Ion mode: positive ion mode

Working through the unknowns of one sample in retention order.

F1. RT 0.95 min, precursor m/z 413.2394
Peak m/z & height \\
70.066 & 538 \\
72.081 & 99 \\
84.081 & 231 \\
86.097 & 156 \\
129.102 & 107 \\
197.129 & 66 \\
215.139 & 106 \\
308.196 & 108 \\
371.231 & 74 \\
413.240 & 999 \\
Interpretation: Neutral losses: C2H2O to 371.231. Tentative composition C19H33N4O6+. This ion alone may not settle the call.

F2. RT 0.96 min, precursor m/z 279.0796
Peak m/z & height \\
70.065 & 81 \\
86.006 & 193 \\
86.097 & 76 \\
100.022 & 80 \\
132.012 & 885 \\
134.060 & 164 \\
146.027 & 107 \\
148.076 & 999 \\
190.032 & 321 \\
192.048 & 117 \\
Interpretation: Fragments: 148.076 C9H10NO+, 132.012 C4H6NO2S+. [M+H]+ of C13H14N2O3S; best candidate, uncertain: O=C(O)C1CSC(Cc2c[nH]c3ccc(O)cc23)N1.
Possible structures for C13H14N2O3S [M+H]+ (probability): O=C(O)C1CSC(Cc2c[nH]c3ccc(O)cc23)N1 (66%); other (34%)

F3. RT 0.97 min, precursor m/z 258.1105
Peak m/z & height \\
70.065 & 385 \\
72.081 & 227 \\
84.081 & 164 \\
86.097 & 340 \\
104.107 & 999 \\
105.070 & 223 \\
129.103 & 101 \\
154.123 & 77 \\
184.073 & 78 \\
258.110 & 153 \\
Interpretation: Fragments with one fitting formula: 154.123 C9H16NO+, 129.103 C6H13N2O+, 105.070 C8H9+, 104.107 C5H14NO+, 86.097 C5H12N+, 84.081 C5H10N+, 72.081 C4H10N+, 70.065 C4H8N+. Commonly read as 104.107 (choline), 84.081 (lysine or pipecolate immonium), 70.065 (proline immonium), though other structures fit. Ranked ion formulas (unconfirmed): C8H21NO6P+ (70% of fragment height). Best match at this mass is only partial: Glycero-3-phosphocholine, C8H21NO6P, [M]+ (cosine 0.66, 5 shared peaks).

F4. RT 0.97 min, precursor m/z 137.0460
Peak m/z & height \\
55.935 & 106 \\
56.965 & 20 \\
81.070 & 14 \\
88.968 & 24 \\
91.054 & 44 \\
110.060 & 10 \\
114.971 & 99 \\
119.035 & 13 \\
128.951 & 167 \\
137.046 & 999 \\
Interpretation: Tentative composition C5H5N4O+. A better scan would help confirm this.

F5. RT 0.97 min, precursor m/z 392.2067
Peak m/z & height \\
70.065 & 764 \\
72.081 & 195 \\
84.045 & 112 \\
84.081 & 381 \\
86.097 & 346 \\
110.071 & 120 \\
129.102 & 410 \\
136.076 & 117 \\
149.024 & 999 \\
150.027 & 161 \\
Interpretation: Fragments with one fitting formula: 136.076 C8H10NO+, 129.102 C6H13N2O+, 110.071 C5H8N3+, 86.097 C5H12N+, 84.081 C5H10N+, 84.045 C4H6NO+, 72.081 C4H10N+, 70.065 C4H8N+. Commonly read as 86.097 (leucine or isoleucine immonium), 84.081 (lysine or pipecolate immonium), 70.065 (proline immonium), though other structures fit. Formula: undetermined. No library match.

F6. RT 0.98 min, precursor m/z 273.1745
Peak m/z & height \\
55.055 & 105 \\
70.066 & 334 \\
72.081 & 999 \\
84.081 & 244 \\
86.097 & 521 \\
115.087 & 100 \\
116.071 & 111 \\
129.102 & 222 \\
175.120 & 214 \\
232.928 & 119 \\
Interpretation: Fragments with one fitting formula: 129.102 C6H13N2O+, 115.087 C5H11N2O+, 86.097 C5H12N+, 84.081 C5H10N+, 72.081 C4H10N+, 70.066 C4H8N+, 55.055 C4H7+. Commonly read as 86.097 (leucine or isoleucine immonium), 84.081 (lysine or pipecolate immonium), 70.066 (proline immonium), though other structures fit. Formula: undetermined. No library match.

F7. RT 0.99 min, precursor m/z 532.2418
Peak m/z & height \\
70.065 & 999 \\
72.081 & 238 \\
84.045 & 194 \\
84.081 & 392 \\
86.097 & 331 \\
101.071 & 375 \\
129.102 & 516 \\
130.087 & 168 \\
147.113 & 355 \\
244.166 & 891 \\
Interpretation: [2M+NH4]+ of C8H20NO6P; best candidate, uncertain: Glycero-3-phosphocholine, C[N+](C)(C)CCOP(=O)([O-])OCC(O)CO. This ion alone may not settle the call.

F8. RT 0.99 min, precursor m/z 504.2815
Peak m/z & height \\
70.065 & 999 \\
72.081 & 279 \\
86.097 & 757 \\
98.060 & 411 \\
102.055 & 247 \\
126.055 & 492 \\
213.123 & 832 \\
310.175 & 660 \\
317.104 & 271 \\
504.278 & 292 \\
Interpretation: Fragments: 213.123 C10H17N2O3+, 86.097 C5H12N+, 70.065 C4H8N+. [M+H]+ of C25H37N5O6; probably O=C(O)C1CCCN1C(=O)C1CCCN1C(=O)C1CCCN1C(=O)C1CCCN1C(=O)C1CCCN1 or a near isomer.
Possible structures for C25H37N5O6 [M+H]+ (probability): O=C(O)C1CCCN1C(=O)C1CCCN1C(=O)C1CCCN1C(=O)C1CCCN1C(=O)C1CCCN1 (75%); other (25%)

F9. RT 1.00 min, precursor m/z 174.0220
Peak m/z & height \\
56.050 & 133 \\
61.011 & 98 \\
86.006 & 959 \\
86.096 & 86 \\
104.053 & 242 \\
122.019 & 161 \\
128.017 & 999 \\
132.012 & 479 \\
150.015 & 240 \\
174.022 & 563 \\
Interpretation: Neutral losses: C2H2O to 132.012, CH2O2 to 128.017. Peaks explained: 132.012 C4H6NO2S+, 128.017 C5H6NOS+, 86.006 C3H4NS+. Ion C6H8NO3S+, likely [M+H]+ of C6H7NO3S; structure open.
Possible structures for C6H7NO3S [M+H]+ (probability): CC(=O)C1=NC(C(=O)O)CS1 (in silico) (21%); 7-oxo-4-thia-1-azabicyclo[3.2.0]heptane-2-carboxylic acid, O=C(O)C1CSC2CC(=O)N21 (7%); other (72%)

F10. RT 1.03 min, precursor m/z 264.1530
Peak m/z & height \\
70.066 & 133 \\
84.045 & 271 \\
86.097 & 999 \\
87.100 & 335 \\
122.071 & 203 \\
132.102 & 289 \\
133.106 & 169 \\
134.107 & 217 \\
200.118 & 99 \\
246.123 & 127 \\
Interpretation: Fragments with one fitting formula: 122.071 C6H8N3+, 86.097 C5H12N+, 70.066 C4H8N+. Commonly read as 86.097 (leucine or isoleucine immonium), though other structures fit. Formula: undetermined. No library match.

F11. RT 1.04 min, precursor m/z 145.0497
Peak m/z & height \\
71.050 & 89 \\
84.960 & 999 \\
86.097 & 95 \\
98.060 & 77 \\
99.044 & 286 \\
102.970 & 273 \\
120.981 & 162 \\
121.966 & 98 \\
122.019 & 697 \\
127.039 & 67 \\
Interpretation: Neutral losses: CH2O2 to 99.044. Tentative composition C6H9O4+. A better scan would help confirm this. Some main peaks are unassigned, so the spectrum may be mixed.

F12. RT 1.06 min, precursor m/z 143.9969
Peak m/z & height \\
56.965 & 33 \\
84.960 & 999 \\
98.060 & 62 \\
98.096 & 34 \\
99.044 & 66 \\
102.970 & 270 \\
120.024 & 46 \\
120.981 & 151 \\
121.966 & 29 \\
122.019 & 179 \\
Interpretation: Reads as inorganic or metal-containing ion.

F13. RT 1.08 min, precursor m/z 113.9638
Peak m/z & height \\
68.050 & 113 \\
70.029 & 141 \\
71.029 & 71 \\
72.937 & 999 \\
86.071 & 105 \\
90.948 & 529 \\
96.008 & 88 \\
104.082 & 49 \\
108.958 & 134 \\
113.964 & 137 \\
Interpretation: Probably not a sample metabolite as such: iron adduct ion, FeC2H4NO+.

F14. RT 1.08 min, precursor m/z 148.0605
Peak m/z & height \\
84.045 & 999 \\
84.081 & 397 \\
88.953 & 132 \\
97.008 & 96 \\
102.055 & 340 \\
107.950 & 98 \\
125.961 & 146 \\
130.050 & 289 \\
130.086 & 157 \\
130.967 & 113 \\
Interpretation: Neutral losses: H2O to 130.050, CH2O2 to 102.055, CH2O2 + H2O to 84.045. Assigned ions: 130.050 C5H8NO3+, 102.055 C4H8NO2+, 84.045 C4H6NO+. [M+H]+ of C5H9NO4; best candidate, uncertain: glutamic acid, NC(CCC(=O)O)C(=O)O. Likely class: Carboxylic acids and derivatives.
Possible structures for C5H9NO4 [M+H]+ (probability): glutamic acid, NC(CCC(=O)O)C(=O)O (60%); other (40%)

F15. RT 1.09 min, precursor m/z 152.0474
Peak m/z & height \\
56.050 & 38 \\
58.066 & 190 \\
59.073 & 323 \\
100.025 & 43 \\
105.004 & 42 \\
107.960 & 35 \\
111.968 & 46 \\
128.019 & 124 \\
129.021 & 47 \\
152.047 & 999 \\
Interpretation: Tentative composition C6H11KNO+. This ion alone may not settle the call.

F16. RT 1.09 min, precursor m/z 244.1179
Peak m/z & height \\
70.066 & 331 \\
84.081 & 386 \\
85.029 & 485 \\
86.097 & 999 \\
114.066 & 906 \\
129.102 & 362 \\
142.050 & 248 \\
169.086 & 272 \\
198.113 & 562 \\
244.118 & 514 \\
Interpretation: Neutral losses: CH2O2 to 198.113, C2H5NO2 to 169.086. Ion C11H18NO5+, likely [M+H]+ of C11H17NO5; structure open.

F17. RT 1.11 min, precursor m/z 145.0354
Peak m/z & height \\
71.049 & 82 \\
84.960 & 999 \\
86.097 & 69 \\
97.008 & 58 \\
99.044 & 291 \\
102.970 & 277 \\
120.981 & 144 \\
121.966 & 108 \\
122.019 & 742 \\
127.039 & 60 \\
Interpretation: Fragments with one fitting formula: 99.044 C5H7O2+, 71.049 C4H7O+. Formula: undetermined. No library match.

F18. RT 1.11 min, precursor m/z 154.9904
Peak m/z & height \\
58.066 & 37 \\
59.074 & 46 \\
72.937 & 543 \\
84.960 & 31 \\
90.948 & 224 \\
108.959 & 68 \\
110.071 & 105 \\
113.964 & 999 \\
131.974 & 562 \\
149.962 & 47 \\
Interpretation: Reads as inorganic or metal-containing ion.

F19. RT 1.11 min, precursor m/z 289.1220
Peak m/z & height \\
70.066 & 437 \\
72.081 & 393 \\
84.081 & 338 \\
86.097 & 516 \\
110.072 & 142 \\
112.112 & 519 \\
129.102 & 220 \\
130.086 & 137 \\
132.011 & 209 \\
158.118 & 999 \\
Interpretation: Fragments with one fitting formula: 158.118 C8H16NO2+, 129.102 C6H13N2O+, 112.112 C7H14N+, 86.097 C5H12N+, 84.081 C5H10N+, 72.081 C4H10N+, 70.066 C4H8N+. Commonly read as 86.097 (leucine or isoleucine immonium), 84.081 (lysine or pipecolate immonium), 70.066 (proline immonium), though other structures fit. Ranked ion formulas (unconfirmed): C12H21N2O4S+ (77% of fragment height). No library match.

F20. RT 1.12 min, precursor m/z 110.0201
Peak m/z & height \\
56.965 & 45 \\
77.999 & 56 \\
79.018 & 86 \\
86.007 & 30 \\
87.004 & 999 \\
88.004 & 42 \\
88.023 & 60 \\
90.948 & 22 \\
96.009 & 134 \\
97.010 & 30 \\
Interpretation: Probably not a sample metabolite as such: magnesium adduct ion, MgC2H4N3O+. A better scan would help confirm this.

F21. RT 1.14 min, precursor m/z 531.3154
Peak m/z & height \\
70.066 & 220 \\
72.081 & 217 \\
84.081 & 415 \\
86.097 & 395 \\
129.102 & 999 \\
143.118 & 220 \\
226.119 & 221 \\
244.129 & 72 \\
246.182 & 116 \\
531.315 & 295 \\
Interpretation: Peaks explained: 226.119 C10H16N3O3+, 129.102 C6H13N2O+, 86.097 C5H12N+, 84.081 C5H10N+. Ion C23H43N6O8+, likely [M+H]+ of C23H42N6O8; structure open. Likely class: Carboxylic acids and derivatives.
Possible structures for C23H42N6O8 [M+H]+ (probability): CC(C)CC(NC(=O)CN)C(=O)NC(CC(=O)O)C(=O)NC(CCCCN)C(=O)NC(C(=O)O)C(C)C (in silico) (15%); other (85%)

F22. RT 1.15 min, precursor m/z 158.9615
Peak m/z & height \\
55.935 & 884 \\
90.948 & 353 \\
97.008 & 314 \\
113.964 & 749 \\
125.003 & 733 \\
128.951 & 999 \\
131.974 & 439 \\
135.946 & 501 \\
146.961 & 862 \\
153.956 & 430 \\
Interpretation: Reads as inorganic or metal-containing ion.

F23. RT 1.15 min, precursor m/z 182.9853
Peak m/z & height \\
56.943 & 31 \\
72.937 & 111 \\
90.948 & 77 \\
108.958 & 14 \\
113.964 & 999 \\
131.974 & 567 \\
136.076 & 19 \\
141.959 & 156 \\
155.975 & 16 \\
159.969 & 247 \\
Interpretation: Reads as inorganic or metal-containing ion.

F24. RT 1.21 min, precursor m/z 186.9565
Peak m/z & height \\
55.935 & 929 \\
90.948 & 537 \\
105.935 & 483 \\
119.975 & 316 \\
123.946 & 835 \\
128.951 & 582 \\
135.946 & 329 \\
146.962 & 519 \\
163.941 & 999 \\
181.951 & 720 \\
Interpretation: Reads as inorganic or metal-containing ion.

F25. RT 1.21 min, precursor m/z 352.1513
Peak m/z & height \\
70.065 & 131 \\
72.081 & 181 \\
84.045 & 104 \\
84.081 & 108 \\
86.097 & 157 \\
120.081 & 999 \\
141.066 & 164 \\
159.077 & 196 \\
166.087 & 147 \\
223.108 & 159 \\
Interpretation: Neutral losses: C5H7NO3 to 223.108. Fragments: 159.077 C6H11N2O3+, 120.081 C8H10N+, 72.081 C4H10N+. [M+H]+ of C16H21N3O6; a weak lead is Ala-Asp-Phe, CC(N)C(=O)NC(CC(=O)O)C(=O)NC(Cc1ccccc1)C(=O)O or something close to it.
Possible structures for C16H21N3O6 [M+H]+ (probability): Ala-Asp-Phe, CC(N)C(=O)NC(CC(=O)O)C(=O)NC(Cc1ccccc1)C(=O)O (64%); other (36%)

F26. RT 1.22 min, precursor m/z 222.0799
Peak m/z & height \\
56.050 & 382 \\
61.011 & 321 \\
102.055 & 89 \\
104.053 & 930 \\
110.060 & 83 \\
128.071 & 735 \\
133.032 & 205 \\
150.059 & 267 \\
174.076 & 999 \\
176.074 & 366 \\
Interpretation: Neutral losses: CH2O2 to 176.074, CH4S to 174.076. Assigned ions: 174.076 C7H12NO4+, 128.071 C6H10NO2+, 104.053 C4H10NS+, 56.050 C3H6N+. [M+H]+ of C8H15NO4S, probably N-lactoyl-Methionine, CSCCC(NC(=O)C(C)O)C(=O)O.
Possible structures for C8H15NO4S [M+H]+ (probability): N-lactoyl-Methionine, CSCCC(NC(=O)C(C)O)C(=O)O (76%); other (24%)

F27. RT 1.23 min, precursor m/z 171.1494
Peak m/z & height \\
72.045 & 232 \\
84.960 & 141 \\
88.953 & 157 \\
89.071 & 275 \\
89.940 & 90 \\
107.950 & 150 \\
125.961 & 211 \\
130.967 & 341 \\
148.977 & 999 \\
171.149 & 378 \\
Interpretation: Peaks explained: 89.071 C3H9N2O+, 72.045 C3H6NO+. Tentative composition C9H19N2O+. Some main peaks are unassigned, so the spectrum may be mixed.

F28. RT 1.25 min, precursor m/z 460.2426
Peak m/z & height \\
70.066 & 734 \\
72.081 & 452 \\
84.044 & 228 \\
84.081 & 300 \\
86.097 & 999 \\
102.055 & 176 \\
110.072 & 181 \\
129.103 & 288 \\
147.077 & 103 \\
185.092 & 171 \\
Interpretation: Fragment formulas: 129.103 C6H13N2O+, 86.097 C5H12N+, 84.081 C5H10N+, 84.044 C4H6NO+, 72.081 C4H10N+, 70.066 C4H8N+. Ion C19H34N5O8+, likely [M+H]+ of C19H33N5O8; structure open.

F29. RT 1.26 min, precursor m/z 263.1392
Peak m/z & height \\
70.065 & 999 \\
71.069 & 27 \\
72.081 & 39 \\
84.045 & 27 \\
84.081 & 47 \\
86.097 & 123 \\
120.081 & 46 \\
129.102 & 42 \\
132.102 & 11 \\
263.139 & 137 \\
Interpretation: Fragment formulas: 120.081 C8H10N+, 86.097 C5H12N+, 84.081 C5H10N+, 70.065 C4H8N+. [M+H]+ of C14H18N2O3; probably Prolylyphenylalanine, O=C(O)C(Cc1ccccc1)NC(=O)C1CCCN1 or a near isomer.
Possible structures for C14H18N2O3 [M+H]+ (probability): Prolylyphenylalanine, O=C(O)C(Cc1ccccc1)NC(=O)C1CCCN1 (77%); other (23%)

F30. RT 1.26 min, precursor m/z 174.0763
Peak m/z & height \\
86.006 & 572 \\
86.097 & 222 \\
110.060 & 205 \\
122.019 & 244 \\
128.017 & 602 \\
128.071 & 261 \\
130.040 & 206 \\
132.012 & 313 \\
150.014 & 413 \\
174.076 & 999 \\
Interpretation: Neutral losses: CH2O2 to 128.071, CH2O2 + H2O to 110.060. Ion formula C7H12NO4+; adduct and structure open. Possibly formed in the source.

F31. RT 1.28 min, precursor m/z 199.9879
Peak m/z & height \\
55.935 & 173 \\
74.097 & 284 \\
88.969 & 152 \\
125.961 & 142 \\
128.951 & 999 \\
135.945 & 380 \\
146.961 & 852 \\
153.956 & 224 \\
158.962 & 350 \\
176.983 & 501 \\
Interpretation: Reads as inorganic or metal-containing ion.

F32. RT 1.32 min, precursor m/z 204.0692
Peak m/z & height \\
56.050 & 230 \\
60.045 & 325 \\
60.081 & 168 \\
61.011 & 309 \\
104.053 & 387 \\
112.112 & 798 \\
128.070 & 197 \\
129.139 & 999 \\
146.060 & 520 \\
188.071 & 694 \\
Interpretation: Ion formula C8H14NO3S+; adduct and structure open. This ion alone may not settle the call.

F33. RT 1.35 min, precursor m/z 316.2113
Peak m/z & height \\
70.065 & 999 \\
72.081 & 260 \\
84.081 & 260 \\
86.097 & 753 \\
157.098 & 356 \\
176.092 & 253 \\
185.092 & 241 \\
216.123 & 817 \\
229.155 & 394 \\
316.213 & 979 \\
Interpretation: Main product ions: 216.123 C10H18NO4+, 176.092 C7H14NO4+, 86.097 C5H12N+, 84.081 C5H10N+, 72.081 C4H10N+, 70.065 C4H8N+. Ion C16H30NO5+, likely [M+H]+ of C16H29NO5; structure open.
Possible structures for C16H29NO5 [M+H]+ (probability): COC(=O)CCC(=O)OCCN1C(C)(C)CC(O)CC1(C)C (38%); C=C(CC(=O)OC)OOCCN1C(C)(C)CC(O)CC1(C)C (13%); CC1(C)CC(O)CC(C)(C)N1CCOC(=O)CCCC(=O)O (in silico) (4%); other (45%)

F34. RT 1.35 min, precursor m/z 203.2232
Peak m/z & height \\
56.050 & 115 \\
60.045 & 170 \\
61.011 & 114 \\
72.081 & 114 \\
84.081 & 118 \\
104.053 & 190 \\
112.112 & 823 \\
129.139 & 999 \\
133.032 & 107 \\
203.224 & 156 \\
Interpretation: Fragments: 129.139 C7H17N2+, 84.081 C5H10N+. [M+H]+ of C10H26N4; best candidate, uncertain: Spermine, NCCCNCCCCNCCCN.
